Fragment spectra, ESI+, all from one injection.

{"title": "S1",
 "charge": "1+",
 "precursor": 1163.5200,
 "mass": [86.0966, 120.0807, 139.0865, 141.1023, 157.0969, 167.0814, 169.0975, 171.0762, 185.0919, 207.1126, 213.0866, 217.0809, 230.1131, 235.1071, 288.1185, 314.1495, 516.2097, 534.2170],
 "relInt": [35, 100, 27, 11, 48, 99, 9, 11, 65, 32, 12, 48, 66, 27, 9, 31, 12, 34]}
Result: Fragments with one fitting formula: 171.0762 C7H11N2O3+, 141.1023 C7H13N2O+, 120.0807 C8H10N+, 86.0966 C5H12N+. Possible markers: 120.0807 (phenylalanine immonium), 86.0966 (leucine or isoleucine immonium). It comes off at 2.5 min.

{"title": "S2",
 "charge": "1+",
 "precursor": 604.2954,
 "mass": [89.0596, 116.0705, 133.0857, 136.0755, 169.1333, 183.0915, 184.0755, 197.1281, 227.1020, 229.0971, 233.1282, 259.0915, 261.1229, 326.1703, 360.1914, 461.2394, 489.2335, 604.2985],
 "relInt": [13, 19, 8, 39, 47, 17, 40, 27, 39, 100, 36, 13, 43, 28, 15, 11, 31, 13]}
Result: Fragments with one fitting formula: 116.0705 C5H10NO2+, 89.0596 C4H9O2+. It comes off at 2.4 min.

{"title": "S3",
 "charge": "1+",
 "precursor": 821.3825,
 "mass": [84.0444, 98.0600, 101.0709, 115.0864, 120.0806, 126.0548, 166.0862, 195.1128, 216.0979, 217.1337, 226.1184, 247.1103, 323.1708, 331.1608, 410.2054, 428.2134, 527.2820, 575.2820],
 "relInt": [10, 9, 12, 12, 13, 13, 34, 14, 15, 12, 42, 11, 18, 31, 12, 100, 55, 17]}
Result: Fragments with one fitting formula: 120.0806 C8H10N+, 115.0864 C5H11N2O+, 101.0709 C4H9N2O+, 84.0444 C4H6NO+. It comes off at 2.4 min.

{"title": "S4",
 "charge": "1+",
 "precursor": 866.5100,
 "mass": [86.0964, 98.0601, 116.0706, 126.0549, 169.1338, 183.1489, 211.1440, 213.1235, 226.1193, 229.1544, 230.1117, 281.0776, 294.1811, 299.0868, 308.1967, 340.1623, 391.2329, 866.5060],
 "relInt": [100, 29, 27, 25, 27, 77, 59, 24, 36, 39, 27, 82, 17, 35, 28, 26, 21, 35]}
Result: Fragments with one fitting formula: 169.1338 C9H17N2O+, 116.0706 C5H10NO2+, 98.0601 C5H8NO+, 86.0964 C5H12N+. Possible markers: 86.0964 (leucine or isoleucine immonium). It comes off at 2.5 min.

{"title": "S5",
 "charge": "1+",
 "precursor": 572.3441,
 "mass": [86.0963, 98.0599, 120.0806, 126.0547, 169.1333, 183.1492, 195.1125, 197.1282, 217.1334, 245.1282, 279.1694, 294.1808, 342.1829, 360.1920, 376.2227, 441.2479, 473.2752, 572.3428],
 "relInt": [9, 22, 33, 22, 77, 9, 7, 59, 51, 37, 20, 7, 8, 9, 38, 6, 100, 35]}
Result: Tentatively CC(C)CC(NC(=O)C(Cc1ccccc1)NC(=O)C1CCCN1C(=O)C1CCCN1C(=O)C(N)C(C)C)C(=O)O or a related isomer (C30H45N5O6, [M+H]+). Likely class: Polypeptides. It comes off at 2.9 min.
Fragment ions: 572.3428 C30H46N5O6+ precursor; 473.2752 C25H37N4O5+ (loss of C5H9NO); 441.2479 C24H33N4O4+ (loss of C6H13NO2); 376.2227 C20H30N3O4+ (loss of C10H16N2O2); 360.1920 C19H26N3O4+; 294.1808 C15H24N3O3+; 279.1694 C15H23N2O3+; 245.1282 C14H17N2O2+; 217.1334 C13H17N2O+; 197.1282 C10H17N2O2+; 195.1125 C10H15N2O2+; 183.1492 C10H19N2O+; 169.1333 C9H17N2O+; 126.0547 C6H8NO2+; 120.0806 C8H10N+; 98.0599 C5H8NO+; 86.0963 C5H12N+
Ranked candidates for C30H45N5O6 [M+H]+: CC(C)CC(NC(=O)C(Cc1ccccc1)NC(=O)C1CCCN1C(=O)C1CCCN1C(=O)C(N)C(C)C)C(=O)O (57%); CCC(C)C(NC(=O)C(Cc1ccccc1)NC(=O)C1CCCN1C(=O)C1CCCN1C(=O)C(N)C(C)C)C(=O)O (in silico) (5%); other (38%)

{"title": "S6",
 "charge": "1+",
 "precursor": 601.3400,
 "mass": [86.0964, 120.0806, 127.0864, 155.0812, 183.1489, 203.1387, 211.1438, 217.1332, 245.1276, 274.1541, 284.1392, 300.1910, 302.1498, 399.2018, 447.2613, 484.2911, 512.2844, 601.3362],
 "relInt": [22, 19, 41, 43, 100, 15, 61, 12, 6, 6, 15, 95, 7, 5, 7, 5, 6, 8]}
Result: Fragments with one fitting formula: 120.0806 C8H10N+, 86.0964 C5H12N+. Possible markers: 120.0806 (phenylalanine immonium), 86.0964 (leucine or isoleucine immonium). It comes off at 2.7 min.

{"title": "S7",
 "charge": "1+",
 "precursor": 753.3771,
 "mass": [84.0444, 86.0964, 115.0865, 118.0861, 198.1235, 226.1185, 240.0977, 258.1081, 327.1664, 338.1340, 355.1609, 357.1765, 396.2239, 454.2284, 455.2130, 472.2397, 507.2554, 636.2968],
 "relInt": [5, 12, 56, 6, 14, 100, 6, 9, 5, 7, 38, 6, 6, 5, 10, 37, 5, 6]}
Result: Likely formula C33H52N8O12 ([M+H]+, ion C33H53N8O12+). It comes off at 2.4 min.
Fragment ions: 636.2968 C28H42N7O10+ (loss of C5H11NO2); 226.1185 C10H16N3O3+; 198.1235 C9H16N3O2+; 118.0861 C5H12NO2+; 115.0865 C5H11N2O+; 86.0964 C5H12N+; 84.0444 C4H6NO+

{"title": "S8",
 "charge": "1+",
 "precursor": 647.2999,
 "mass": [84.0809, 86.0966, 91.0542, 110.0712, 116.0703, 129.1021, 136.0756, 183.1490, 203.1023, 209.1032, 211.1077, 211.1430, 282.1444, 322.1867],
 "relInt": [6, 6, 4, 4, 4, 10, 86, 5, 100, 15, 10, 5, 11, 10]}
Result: Ion formula probably C30H43N6O10+. It comes off at 2.3 min.
Fragment ions: 282.1444 C13H20N3O4+; 211.1430 C11H19N2O2+; 211.1077 C10H15N2O3+; 209.1032 C9H13N4O2+; 203.1023 C8H15N2O4+; 183.1490 C10H19N2O+; 136.0756 C8H10NO+; 129.1021 C6H13N2O+; 116.0703 C5H10NO2+; 110.0712 C5H8N3+; 91.0542 C7H7+; 86.0966 C5H12N+; 84.0809 C5H10N+

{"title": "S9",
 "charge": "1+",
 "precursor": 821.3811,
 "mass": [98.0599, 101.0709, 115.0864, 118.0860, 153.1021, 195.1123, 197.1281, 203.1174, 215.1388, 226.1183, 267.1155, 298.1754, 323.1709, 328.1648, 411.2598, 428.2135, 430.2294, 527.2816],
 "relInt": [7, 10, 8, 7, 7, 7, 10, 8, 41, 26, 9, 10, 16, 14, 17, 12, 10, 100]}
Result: Fragments with one fitting formula: 118.0860 C5H12NO2+, 115.0864 C5H11N2O+, 101.0709 C4H9N2O+. It comes off at 2.1 min.

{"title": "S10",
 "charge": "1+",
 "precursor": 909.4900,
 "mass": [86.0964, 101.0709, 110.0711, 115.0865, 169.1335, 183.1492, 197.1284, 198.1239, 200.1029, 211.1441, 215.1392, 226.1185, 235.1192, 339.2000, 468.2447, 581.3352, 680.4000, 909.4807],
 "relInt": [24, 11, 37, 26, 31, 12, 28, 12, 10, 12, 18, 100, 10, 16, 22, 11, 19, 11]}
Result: Fragments with one fitting formula: 115.0865 C5H11N2O+, 101.0709 C4H9N2O+, 86.0964 C5H12N+. Possible markers: 86.0964 (leucine or isoleucine immonium). It comes off at 2.5 min.

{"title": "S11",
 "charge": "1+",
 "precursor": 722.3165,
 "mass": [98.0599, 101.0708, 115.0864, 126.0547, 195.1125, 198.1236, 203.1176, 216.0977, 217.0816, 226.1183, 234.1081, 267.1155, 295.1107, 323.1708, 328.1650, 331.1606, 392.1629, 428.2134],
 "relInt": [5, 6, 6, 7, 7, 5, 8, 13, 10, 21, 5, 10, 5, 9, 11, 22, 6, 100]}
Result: Ion formula probably C32H48N7O10S+. It comes off at 2.1 min.
Fragment ions: 234.1081 C8H16N3O5+; 226.1183 C10H16N3O3+; 217.0816 C8H13N2O5+; 203.1176 C12H15N2O+; 198.1236 C9H16N3O2+; 195.1125 C10H15N2O2+; 126.0547 C6H8NO2+; 115.0864 C5H11N2O+; 101.0708 C4H9N2O+; 98.0599 C5H8NO+
Ranked candidates for C32H47N7O10S [M+H]+: CS(=O)CCC(N)C(=O)NC(Cc1ccccc1)C(=O)N1CCCC1C(=O)N1CCCC1C(=O)NC(CCC(N)=O)C(=O)NC(CO)C(=O)O (in silico) (10%); other (90%)

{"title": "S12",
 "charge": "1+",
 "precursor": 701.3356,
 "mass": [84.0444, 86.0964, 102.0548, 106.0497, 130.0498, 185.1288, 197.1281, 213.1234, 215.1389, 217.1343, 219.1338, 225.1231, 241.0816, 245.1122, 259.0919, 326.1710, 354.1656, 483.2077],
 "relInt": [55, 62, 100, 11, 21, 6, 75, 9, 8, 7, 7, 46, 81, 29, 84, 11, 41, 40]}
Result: Fragments with one fitting formula: 130.0498 C5H8NO3+, 106.0497 C3H8NO3+, 102.0548 C4H8NO2+, 86.0964 C5H12N+, 84.0444 C4H6NO+. Possible markers: 86.0964 (leucine or isoleucine immonium), 84.0444 (glutamate or glutamine fragment). It comes off at 2.6 min.

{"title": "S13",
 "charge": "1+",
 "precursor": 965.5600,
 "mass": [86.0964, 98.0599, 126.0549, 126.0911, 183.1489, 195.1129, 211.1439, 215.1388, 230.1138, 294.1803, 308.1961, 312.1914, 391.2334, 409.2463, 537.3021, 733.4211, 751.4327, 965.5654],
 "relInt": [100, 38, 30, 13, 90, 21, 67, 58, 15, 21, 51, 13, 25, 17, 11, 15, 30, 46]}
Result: Ion formula probably C45H77N10O13+. It comes off at 2.5 min.
Fragment ions: 965.5654 C45H77N10O13+ precursor; 308.1961 C16H26N3O3+; 294.1803 C15H24N3O3+; 215.1388 C10H19N2O3+; 211.1439 C11H19N2O2+; 195.1129 C10H15N2O2+; 183.1489 C10H19N2O+; 126.0911 C7H12NO+; 126.0549 C6H8NO2+; 98.0599 C5H8NO+; 86.0964 C5H12N+

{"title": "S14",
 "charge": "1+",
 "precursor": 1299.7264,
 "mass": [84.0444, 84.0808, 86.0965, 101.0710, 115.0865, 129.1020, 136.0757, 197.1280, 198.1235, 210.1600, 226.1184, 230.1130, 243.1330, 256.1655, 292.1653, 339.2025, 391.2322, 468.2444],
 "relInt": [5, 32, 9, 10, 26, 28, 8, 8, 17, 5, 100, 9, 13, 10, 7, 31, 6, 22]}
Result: Fragments with one fitting formula: 136.0757 C8H10NO+, 115.0865 C5H11N2O+, 101.0710 C4H9N2O+, 86.0965 C5H12N+, 84.0808 C5H10N+, 84.0444 C4H6NO+. Possible markers: 84.0808 (lysine or pipecolate immonium). It comes off at 2.7 min.

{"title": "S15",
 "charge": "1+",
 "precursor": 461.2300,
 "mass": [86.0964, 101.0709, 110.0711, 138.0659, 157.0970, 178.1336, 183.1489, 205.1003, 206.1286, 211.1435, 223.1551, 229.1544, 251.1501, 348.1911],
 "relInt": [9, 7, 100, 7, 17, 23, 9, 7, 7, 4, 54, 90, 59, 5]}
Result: Fragments with one fitting formula: 101.0709 C4H9N2O+, 86.0964 C5H12N+. It comes off at 2.4 min.

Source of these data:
Sample origin: Bacillus cereus
Instrument: Q Exactive
Preparation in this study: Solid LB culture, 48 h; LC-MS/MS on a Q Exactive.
Medium: LB agar
Strain: AH187
Time: 48 h
Genotype: cesD mutant
Dataset: Baccereus
Keywords: Bacillus cereus mutants
